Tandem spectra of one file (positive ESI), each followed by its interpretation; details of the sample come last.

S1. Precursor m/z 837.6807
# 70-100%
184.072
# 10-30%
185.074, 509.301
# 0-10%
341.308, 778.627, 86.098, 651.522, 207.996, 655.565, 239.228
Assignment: A weak lead: SM 44:4;O2, C49H93N2O6P, [M+H]+. Eluted at 8.5 min.
Fragment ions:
184.072 C5H15NO4P+
651.522 C38H72N2O4P+

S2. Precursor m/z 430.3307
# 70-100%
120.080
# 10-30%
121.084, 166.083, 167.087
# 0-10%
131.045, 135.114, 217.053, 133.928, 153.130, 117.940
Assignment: Ion formula C27H44NO3+; adduct and structure open. A better scan would help confirm this. Eluted at 8.7 min.
Fragment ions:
120.080 C8H10N+

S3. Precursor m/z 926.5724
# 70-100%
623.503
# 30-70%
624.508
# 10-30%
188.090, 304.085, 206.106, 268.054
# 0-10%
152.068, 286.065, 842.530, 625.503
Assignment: Ion formula probably C49H85NO13P+. Class: Glycerophospholipids. Eluted at 8.7 min.
Fragment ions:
304.085 C16H17O4P+•
623.503 C41H67O4+
625.503 C37H69O7+
842.530 C48H77NO9P+ (CH8O4 lost)
Ranked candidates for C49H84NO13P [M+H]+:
CCC=CCC=CCC=CCC=CCC=CCC=CCCC(=O)OC(COC(=O)CCCCCCCCCCCCCCC)COP(=O)(O)OCCNCC1(O)OCC(O)C(O)C1O, p=0.31
none of these, p=0.69

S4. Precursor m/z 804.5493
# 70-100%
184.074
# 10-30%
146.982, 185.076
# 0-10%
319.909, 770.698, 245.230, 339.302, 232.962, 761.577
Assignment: Ion formula probably C46H79NO8P+. A better scan would help confirm this. Eluted at 9.4 min.

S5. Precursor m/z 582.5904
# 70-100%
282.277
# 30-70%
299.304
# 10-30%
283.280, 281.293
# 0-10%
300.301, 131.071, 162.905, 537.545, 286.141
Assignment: Ion formula probably C36H76N3O2+. Eluted at 10.2 min.

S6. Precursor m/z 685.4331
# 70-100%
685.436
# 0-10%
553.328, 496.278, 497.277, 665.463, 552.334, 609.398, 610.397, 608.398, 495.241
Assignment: Ion formula probably C42H63NaO4P+. This ion alone may not settle the call. Eluted at 11.8 min.

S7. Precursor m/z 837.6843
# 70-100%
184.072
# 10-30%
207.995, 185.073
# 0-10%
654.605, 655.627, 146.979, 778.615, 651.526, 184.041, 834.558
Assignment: Ion C49H94N2O6P+, likely [M+H]+ of C49H93N2O6P; structure open. Class: Sphingolipids. Eluted at 13.2 min.
Fragment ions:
184.072 C5H15NO4P+

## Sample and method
Organism: Mus musculus
Mass spectrometer: maXis
Study design: Mouse liver extracts from antibiotic-treated mice that were gavaged with bile acids (glycocholic, taurocholic and amino acid-conjugated cholic acids). The study looks at bile acid conjugates in the liver.
This injection: material: liver; treatment: antibiotics and bile acid gavage
Study: Antibiotic Mice Liver data
Keywords: Antibiotics, Gavage, Bile acids
Repository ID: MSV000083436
